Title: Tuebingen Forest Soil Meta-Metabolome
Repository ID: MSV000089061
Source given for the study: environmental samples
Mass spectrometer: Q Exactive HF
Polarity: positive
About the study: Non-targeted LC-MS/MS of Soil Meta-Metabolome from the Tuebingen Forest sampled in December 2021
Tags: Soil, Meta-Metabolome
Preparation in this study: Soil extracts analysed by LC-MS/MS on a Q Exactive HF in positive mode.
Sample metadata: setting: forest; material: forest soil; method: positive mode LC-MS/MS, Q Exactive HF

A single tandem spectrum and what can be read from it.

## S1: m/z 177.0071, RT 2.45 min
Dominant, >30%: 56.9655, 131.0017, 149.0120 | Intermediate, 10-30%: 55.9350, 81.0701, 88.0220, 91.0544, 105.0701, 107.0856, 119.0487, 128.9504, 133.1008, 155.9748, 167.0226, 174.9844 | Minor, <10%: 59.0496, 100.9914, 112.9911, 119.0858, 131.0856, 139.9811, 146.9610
Likely calcium adduct ion: CaC4H9O5+. A better scan would help confirm this.
